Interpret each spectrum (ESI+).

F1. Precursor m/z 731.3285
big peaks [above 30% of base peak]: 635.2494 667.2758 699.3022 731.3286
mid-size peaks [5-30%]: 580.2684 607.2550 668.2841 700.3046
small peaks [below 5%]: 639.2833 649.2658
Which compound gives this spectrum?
Likely formula C39H46N4O10 ([M+H]+, ion C39H47N4O10+). Estimated probability 0.83. Retention time: 4.0 min.
Peaks:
- m/z 731.3286 C39H47N4O10+ (precursor)
- m/z 699.3022 C38H43N4O9+ (CH4O lost)
- m/z 667.2758 C37H39N4O8+ (C2H8O2 lost)
- m/z 649.2658 C37H37N4O7+ (C2H10O3 lost)
- m/z 639.2833 C36H39N4O7+ (C3H8O3 lost)
- m/z 635.2494 C36H35N4O7+ (C3H12O3 lost)
- m/z 580.2684 C36H38NO6+

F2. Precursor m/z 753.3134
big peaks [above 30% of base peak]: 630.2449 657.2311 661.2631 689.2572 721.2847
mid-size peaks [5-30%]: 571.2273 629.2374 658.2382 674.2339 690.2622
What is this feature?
Likely formula C39H46N4O10 ([M+Na]+, ion C39H46N4NaO10+). Another ion of the same compound would help confirm this. Estimated probability 0.73. Retention time: 4.0 min.
Peaks:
- m/z 721.2847 C38H42N4NaO9+ (CH4O lost)

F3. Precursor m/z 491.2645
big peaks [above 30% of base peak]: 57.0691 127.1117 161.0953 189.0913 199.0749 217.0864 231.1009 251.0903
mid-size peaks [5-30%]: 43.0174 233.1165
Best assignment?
Likely formula C27H38O8 ([M+H]+, ion C27H39O8+). This scan alone may not settle the call. Estimated probability 0.76. Retention time: 4.1 min.
Peaks:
- m/z 251.0903 C13H15O5+
- m/z 233.1165 C14H17O3+
- m/z 231.1009 C14H15O3+
- m/z 217.0864 C13H13O3+
- m/z 199.0749 C13H11O2+
- m/z 189.0913 C12H13O2+
- m/z 161.0953 C11H13O+
- m/z 127.1117 C8H15O+
- m/z 57.0691 C4H9+
- m/z 43.0174 C2H3O+

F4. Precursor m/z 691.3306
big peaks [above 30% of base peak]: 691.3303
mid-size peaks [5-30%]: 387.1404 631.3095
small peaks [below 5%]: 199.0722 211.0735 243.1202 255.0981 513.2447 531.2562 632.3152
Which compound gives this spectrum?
Tentatively CC=C(C)C(=O)OC1C(C)=C2C(C1OC(=O)CCCCCCC)C(C)(OC(C)=O)CC(OC(=O)CCC)C(O)(C(C)(O)C(=O)O)C2O (C34H52O13, [M+Na]+). Estimated probability 0.65. Retention time: 4.1 min.
Chance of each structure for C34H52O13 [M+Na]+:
- CC=C(C)C(=O)OC1C(C)=C2C(C1OC(=O)CCCCCCC)C(C)(OC(C)=O)CC(OC(=O)CCC)C(O)(C(C)(O)C(=O)O)C2O, p=0.65
- other, p=0.35
Peaks:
- m/z 691.3303 C34H52NaO13+ (precursor)
- m/z 255.0981 C14H16NaO3+

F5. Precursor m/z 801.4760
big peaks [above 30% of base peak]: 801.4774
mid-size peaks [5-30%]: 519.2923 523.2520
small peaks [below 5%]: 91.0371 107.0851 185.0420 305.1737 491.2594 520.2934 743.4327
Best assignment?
Tentative composition C43H70NaO12+. Estimated probability 0.51. Retention time: 4.1 min.
Peaks:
- m/z 801.4774 C43H70NaO12+ (precursor)
- m/z 185.0420 C6H10NaO5+
- m/z 107.0851 C8H11+

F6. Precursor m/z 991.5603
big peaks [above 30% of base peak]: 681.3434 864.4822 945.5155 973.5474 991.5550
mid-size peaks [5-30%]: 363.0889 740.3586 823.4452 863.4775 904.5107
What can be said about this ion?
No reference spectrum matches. Formula: undetermined. Mass differences fit H2O to 973.5474, C2H6O to 945.5155. Retention time: 4.1 min.

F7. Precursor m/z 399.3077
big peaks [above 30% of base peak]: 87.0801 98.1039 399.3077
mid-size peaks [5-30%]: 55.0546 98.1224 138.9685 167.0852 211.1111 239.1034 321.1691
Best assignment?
Tentative composition C21H44NaO5+. Another ion of the same compound would help confirm this. Retention time: 4.1 min.

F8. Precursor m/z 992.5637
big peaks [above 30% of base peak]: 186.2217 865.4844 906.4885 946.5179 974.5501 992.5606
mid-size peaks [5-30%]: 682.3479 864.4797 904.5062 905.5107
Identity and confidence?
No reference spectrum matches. Formula: undetermined. Mass differences fit H2O to 974.5501, C2H6O to 946.5179. Retention time: 4.1 min.

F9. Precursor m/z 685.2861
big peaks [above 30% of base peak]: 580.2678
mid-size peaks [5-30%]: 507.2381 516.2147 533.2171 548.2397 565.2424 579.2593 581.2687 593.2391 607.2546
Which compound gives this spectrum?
Likely formula C37H40N4O9 ([M+H]+, ion C37H41N4O9+). Class: Tetrapyrroles and derivatives. Estimated probability 0.87. Retention time: 4.2 min.
Peaks:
- m/z 607.2546 C35H35N4O6+ (C2H6O3 lost)
- m/z 593.2391 C34H33N4O6+ (C3H8O3 lost)

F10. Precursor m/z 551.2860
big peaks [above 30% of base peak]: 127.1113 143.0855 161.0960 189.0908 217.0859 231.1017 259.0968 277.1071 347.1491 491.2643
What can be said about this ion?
Tentative composition C29H43O10+. Estimated probability 0.78. Retention time: 4.2 min.
Peaks:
- m/z 491.2643 C27H39O8+ (C2H4O2 lost)
- m/z 347.1491 C19H23O6+
- m/z 277.1071 C15H17O5+
- m/z 259.0968 C15H15O4+
- m/z 231.1017 C14H15O3+
- m/z 217.0859 C13H13O3+
- m/z 189.0908 C12H13O2+
- m/z 161.0960 C11H13O+
- m/z 143.0855 C11H11+
- m/z 127.1113 C8H15O+

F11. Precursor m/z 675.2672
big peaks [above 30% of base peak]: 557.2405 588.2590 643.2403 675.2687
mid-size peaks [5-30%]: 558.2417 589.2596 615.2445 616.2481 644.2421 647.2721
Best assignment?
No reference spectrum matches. Ranked ion formulas (unconfirmed): C34H43O14+ (score 0.19, explains 84%). Mass differences fit CH4O to 643.2403, C2H4O2 to 615.2445. Retention time: 4.4 min.

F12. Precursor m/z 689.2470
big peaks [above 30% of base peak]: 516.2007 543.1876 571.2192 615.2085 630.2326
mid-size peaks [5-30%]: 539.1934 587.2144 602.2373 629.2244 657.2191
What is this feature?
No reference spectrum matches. Ranked ion formulas (unconfirmed): C34H41O15+ (score 0.16, explains 100%). Mass differences fit CH4O to 657.2191, C2H4O2 to 629.2244, C6H10O4 to 543.1876. Retention time: 4.4 min.

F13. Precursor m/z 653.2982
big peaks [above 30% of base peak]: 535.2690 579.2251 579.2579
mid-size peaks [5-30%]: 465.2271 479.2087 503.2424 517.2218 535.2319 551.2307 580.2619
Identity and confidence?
Likely formula C37H40N4O7 ([M+H]+, ion C37H41N4O7+). Class: Tetrapyrroles and derivatives. This scan alone may not settle the call. Estimated probability 0.89. Retention time: 4.4 min.
Chance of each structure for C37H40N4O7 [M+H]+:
- C=Cc1c(C)c2cc3nc(c4c5nc(cc6[nH]c(cc1[nH]2)c(C)c6CC)C(C)=C5C(=O)OC4(OC)C(=O)OC)C(CCC(=O)OC)C3C, p=0.27
- C=Cc1c2[nH]c(c1C)C=C1N=C(C(=C(O)C(=O)OC)C3=NC(=CC4=NC(=C2)C(C)=C4CC)C(C)=C3C(=O)OC)C(CCC(=O)OC)C1C, p=0.22
- CCC1=C(C=O)c2cc3[nH]c(cc4nc(c5c6[nH]c(cc1n2)c(C)c6C(=O)C5(OC)C(=O)OC)C(CCC(=O)OC)C4C)c(C)c3CC (in silico), p=0.03
- other, p=0.48
Peaks:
- m/z 579.2579 C34H35N4O5+ (C3H6O2 lost)
- m/z 579.2251 C33H31N4O6+ (C4H10O lost)
- m/z 551.2307 C32H31N4O5+
- m/z 535.2319 C32H31N4O4+

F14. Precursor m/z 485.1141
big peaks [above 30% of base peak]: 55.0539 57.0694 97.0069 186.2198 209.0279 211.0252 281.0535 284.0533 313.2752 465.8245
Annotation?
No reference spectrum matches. Formula: undetermined. By mass alone: 57.0694 C4H9+, 55.0539 C4H7+. Retention time: 4.4 min.

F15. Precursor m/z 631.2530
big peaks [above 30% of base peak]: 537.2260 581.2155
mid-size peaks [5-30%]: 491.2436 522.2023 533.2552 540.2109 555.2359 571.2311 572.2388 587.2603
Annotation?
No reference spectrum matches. Ranked ion formulas (unconfirmed): C36H39O10+ (score 0.66, explains 93%). Top candidate: [M+H]+ of C36H38O10. If C36H39O10+: main product ions: 587.2603 C35H39O8+, 581.2155 C35H33O8+, 571.2311 C34H35O8+, 555.2359 C34H35O7+, 537.2260 C34H33O6+, 533.2552 C32H37O7+, 491.2436 C30H35O6+. Mass differences fit CO2 to 587.2603, C2H4O2 to 571.2311. Retention time: 4.4 min.

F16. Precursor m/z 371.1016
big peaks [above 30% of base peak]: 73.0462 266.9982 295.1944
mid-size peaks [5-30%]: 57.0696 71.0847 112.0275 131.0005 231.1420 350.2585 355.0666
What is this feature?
Likely siloxane background ion. This scan alone may not settle the call. Estimated probability 0.93. Retention time: 4.4 min.

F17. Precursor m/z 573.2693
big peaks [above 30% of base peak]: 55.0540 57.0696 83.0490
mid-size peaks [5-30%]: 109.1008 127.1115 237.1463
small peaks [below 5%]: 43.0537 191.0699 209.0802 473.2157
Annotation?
[M+Na]+ of C29H42O10, probably Neohelmanthicin B, CC=C(C)C(=O)OC(c1cc(OC)c2c(c1)OCO2)C(C)OC(=O)C(C)(O)C(C)OC(=O)CCCCCCC. Estimated probability 0.77. Retention time: 4.4 min.
Chance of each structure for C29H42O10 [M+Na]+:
- Neohelmanthicin B, CC=C(C)C(=O)OC(c1cc(OC)c2c(c1)OCO2)C(C)OC(=O)C(C)(O)C(C)OC(=O)CCCCCCC, p=0.77
- other, p=0.23
Peaks:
- m/z 127.1115 C8H15O+ (*C(=O)CCCCCCC)
- m/z 109.1008 C8H13+
- m/z 83.0490 C5H7O+ (*C(=O)C(C)=CC)
- m/z 57.0696 C4H9+
- m/z 55.0540 C4H7+

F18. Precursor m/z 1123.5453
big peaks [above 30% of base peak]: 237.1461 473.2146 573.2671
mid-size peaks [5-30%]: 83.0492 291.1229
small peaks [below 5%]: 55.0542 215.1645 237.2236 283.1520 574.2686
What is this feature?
Tentative composition C58H84NaO20+. Class: Benzodioxoles. Estimated probability 0.89. Retention time: 4.5 min.
Peaks:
- m/z 291.1229 C16H19O5+
- m/z 83.0492 C5H7O+

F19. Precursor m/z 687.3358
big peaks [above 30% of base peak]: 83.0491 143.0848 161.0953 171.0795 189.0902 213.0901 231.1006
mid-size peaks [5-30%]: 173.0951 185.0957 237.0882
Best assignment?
Tentative composition C35H52NaO12+. This scan alone may not settle the call. Estimated probability 0.72. Retention time: 4.5 min.
Peaks:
- m/z 237.0882 C14H14NaO2+
- m/z 231.1006 C14H15O3+
- m/z 213.0901 C14H13O2+
- m/z 189.0902 C12H13O2+
- m/z 185.0957 C13H13O+
- m/z 173.0951 C12H13O+
- m/z 171.0795 C12H11O+
- m/z 161.0953 C11H13O+
- m/z 143.0848 C11H11+
- m/z 83.0491 C5H7O+

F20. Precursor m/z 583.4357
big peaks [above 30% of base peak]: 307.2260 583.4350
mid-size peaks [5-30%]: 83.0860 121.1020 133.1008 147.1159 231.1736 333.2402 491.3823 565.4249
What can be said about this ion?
Tentative composition C37H59O5+. Retention time: 4.6 min.
Peaks:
- m/z 583.4350 C37H59O5+ (precursor)
- m/z 565.4249 C37H57O4+ (H2O lost)
- m/z 333.2402 C21H33O3+
- m/z 307.2260 C19H31O3+
- m/z 231.1736 C16H23O+
- m/z 147.1159 C11H15+
- m/z 133.1008 C10H13+
- m/z 121.1020 C9H13+
- m/z 83.0860 C6H11+

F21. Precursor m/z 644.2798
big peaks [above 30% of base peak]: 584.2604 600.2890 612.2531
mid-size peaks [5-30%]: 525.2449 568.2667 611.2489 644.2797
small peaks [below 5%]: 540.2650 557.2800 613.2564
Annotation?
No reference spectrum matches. Formula: undetermined. Mass differences fit CH4O to 612.2531, CO2 to 600.2890, C2H4O2 to 584.2604. Retention time: 4.6 min.

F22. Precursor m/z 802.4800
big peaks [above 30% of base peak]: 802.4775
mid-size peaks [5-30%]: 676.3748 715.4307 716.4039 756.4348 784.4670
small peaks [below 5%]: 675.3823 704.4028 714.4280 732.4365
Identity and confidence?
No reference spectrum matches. Formula: undetermined. Mass differences fit H2O to 784.4670, C2H6O to 756.4348. Retention time: 4.6 min.

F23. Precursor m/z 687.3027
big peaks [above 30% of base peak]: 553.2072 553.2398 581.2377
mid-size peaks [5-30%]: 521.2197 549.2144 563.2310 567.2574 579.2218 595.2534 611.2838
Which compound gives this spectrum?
Likely formula C37H42N4O9 ([M+H]+, ion C37H43N4O9+). Estimated probability 0.73. Retention time: 4.6 min.
Peaks:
- m/z 611.2838 C35H39N4O6+ (C2H4O3 lost)
- m/z 595.2534 C34H35N4O6+ (C3H8O3 lost)
- m/z 581.2377 C33H33N4O6+
- m/z 563.2310 C35H33NO6+•

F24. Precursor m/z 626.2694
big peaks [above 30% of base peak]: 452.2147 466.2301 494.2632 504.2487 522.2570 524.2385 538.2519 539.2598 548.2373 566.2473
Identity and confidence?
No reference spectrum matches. Ranked ion formulas (unconfirmed): C32H40N3O10+ (score 0.23, explains 100%). Mass differences fit C2H4O2 to 566.2473. Retention time: 4.6 min.

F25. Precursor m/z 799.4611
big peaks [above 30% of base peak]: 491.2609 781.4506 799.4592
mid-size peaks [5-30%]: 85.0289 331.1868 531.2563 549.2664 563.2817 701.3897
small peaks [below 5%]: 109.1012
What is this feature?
Likely formula C43H68O12 ([M+Na]+, ion C43H68NaO12+). Estimated probability 0.88. Retention time: 4.6 min.
Peaks:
- m/z 799.4592 C43H68NaO12+ (precursor)
- m/z 781.4506 C43H66NaO11+ (H2O lost)
- m/z 331.1868 C18H28NaO4+
- m/z 109.1012 C8H13+
- m/z 85.0289 C4H5O2+

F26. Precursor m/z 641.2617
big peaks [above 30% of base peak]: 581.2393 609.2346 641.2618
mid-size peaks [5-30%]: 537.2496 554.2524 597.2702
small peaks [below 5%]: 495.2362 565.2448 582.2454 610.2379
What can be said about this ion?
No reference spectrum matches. Ranked ion formulas (unconfirmed): C34H41O12+ (score 0.12, explains 93%). Mass differences fit CH4O to 609.2346, CO2 to 597.2702, C2H4O2 to 581.2393. Retention time: 4.8 min.

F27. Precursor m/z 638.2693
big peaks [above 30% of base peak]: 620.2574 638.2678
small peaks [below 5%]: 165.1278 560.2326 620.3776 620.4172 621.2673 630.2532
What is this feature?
Tentative composition C36H37N4O7+. The selected precursor is its M+1 isotope peak. Estimated probability 0.59. Retention time: 4.8 min.

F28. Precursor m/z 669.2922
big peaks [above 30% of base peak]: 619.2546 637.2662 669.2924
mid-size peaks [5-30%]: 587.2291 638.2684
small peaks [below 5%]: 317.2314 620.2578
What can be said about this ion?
Tentative composition C37H41N4O8+. Estimated probability 0.64. Retention time: 4.9 min.
Peaks:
- m/z 669.2924 C37H41N4O8+ (precursor)
- m/z 637.2662 C36H37N4O7+ (CH4O lost)
- m/z 619.2546 C36H35N4O6+ (CH6O2 lost)
- m/z 587.2291 C35H31N4O5+ (C2H10O3 lost)

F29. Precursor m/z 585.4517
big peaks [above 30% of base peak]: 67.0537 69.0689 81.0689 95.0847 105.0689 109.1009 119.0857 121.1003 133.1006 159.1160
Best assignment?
Tentative composition C37H61O5+. Retention time: 5.0 min.
Peaks:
- m/z 159.1160 C12H15+
- m/z 133.1006 C10H13+
- m/z 121.1003 C9H13+
- m/z 119.0857 C9H11+
- m/z 109.1009 C8H13+
- m/z 105.0689 C8H9+
- m/z 95.0847 C7H11+
- m/z 81.0689 C6H9+
- m/z 69.0689 C5H9+
- m/z 67.0537 C5H7+

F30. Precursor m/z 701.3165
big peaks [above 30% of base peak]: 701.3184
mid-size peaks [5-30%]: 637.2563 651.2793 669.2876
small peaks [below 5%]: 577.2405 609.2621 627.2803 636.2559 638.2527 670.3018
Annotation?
Tentative composition C38H45N4O9+. This scan alone may not settle the call. Estimated probability 0.81. Retention time: 5.0 min.
Chance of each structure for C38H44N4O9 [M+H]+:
- COC(=O)CCc1c(C)c2cc3nc(cc4nc(cc5[nH]c(cc1[nH]2)c(CCC(=O)OC)c5C)C(C)(CC(=O)OC)C4=O)C(C)(CC(=O)OC)C3, p=0.15
- COC(=O)CCc1c(CC(=O)OC)c2cc3nc(cc4nc(cc5[nH]c(cc1[nH]2)c(CCC(=O)OC)c5CC(=O)OC)C(C)(C)C4O)C(C)=C3C, p=0.09
- COC(=O)CCc1c(CC(=O)OC)c2cc3nc(cc4nc(cc5[nH]c(cc1[nH]2)c(CCC(=O)OC)c5CC(=O)OC)C(O)C4(C)C)C(C)=C3C, p=0.07
- COC(=O)CCC1=C(CC(=O)OC)c2cc3[nH]c(cc4nc(cc5[nH]c(cc1n2)c(CCC(=O)OC)c5CC(=O)OC)C(C)(C)C4O)c(C)c3C, p=0.04
- COC(=O)CCC1=C(CC(=O)OC)c2cc3[nH]c(cc4nc(cc5[nH]c(cc1n2)c(CCC(=O)OC)c5CC(=O)OC)C(O)C4(C)C)c(C)c3C, p=0.04
- other, p=0.61
Peaks:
- m/z 701.3184 C38H45N4O9+ (precursor)
- m/z 669.2876 C37H41N4O8+ (CH4O lost)
- m/z 651.2793 C37H39N4O7+ (CH6O2 lost)
- m/z 638.2527 C36H36N3O8+ (C2H9NO lost)
- m/z 637.2563 C37H37N2O8+ (CH8N2O lost)
- m/z 627.2803 C35H39N4O7+ (C3H6O2 lost)
- m/z 609.2621 C36H37N2O7+ (C2H8N2O2 lost)
- m/z 577.2405 C33H37O9+

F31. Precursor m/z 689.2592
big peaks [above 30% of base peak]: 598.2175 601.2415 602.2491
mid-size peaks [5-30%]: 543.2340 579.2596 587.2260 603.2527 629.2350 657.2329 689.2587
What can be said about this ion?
Likely formula C37H38N4O8 ([M+Na]+, ion C37H38N4NaO8+). Class: Tetrapyrroles and derivatives. Another ion of the same compound would help confirm this. Estimated probability 0.89. Retention time: 5.1 min.
Peaks:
- m/z 689.2587 C37H38N4NaO8+ (precursor)
- m/z 657.2329 C36H34N4NaO7+ (CH4O lost)
- m/z 629.2350 C35H34N4NaO6+ (C2H4O2 lost)

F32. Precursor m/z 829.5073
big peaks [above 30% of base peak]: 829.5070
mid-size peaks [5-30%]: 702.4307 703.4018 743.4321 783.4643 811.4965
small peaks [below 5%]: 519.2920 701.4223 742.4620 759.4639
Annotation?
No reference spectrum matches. Formula: undetermined. Mass differences fit H2O to 811.4965, C2H6O to 783.4643. Retention time: 5.1 min.

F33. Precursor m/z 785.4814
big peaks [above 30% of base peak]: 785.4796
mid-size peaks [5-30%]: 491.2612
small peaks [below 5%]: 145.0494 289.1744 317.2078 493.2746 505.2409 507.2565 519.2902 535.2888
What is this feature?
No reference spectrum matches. Formula: undetermined. Retention time: 5.2 min.

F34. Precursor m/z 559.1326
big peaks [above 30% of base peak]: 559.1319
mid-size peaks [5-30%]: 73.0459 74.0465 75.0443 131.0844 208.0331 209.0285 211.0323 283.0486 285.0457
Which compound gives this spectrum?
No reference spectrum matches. Formula: undetermined. By mass alone: 75.0443 C3H7O2+. Retention time: 5.3 min.

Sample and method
Species: Thapsia garganica
Preparation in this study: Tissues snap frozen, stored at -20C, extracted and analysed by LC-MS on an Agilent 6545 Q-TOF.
Data set: Thapsia Chemical Defense
